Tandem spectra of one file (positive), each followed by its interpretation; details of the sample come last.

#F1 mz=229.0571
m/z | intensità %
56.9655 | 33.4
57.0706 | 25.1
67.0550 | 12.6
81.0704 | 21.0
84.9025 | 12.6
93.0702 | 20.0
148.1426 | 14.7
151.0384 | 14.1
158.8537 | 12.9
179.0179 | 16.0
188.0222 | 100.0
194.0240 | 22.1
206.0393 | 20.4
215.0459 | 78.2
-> By mass alone: 93.0702 C7H9+, 81.0704 C6H9+. Eluted at 383 s.

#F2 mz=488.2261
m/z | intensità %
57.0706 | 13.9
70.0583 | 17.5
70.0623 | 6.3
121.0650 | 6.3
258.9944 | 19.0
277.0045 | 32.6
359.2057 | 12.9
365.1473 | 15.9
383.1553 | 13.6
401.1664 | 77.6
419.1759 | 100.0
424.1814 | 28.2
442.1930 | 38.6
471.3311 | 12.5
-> By mass alone: 121.0650 C8H9O+, 57.0706 C4H9+. Eluted at 393 s.

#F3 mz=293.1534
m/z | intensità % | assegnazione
57.0705 | 1.2 | C4H9+
89.0938 | 0.6 | 
152.8304 | 0.6 | 
235.0752 | 2.8 | C16H11O2+ (C4H10 lost)
235.1111 | 0.9 | C17H15O+ (C3H6O lost)
237.1120 | 2.9 | 
250.1345 | 0.8 | 
262.0974 | 2.6 | 
263.1057 | 6.0 | 
276.1136 | 0.8 | 
277.1216 | 10.6 | C19H17O2+ (CH4 lost)
278.1297 | 18.1 | C19H18O2+•
282.1466 | 0.7 | 
293.1530 | 100.0 | C20H21O2+ precursor
-> Best ion formula, uncertain: C20H21O2+. Eluted at 411 s.

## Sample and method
Mass spectrometer: Q Exactive Plus
Preparation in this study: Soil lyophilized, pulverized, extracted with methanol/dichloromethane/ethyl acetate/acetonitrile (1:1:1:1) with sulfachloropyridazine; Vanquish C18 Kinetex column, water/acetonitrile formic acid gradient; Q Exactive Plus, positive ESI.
Material: backyard soil
Extract: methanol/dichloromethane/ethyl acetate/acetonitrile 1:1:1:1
Setting: city: Ladera Ranch
State: CA
Method: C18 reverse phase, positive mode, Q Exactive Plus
Dataset: Universtiy of Oklahoma USA soils 2019
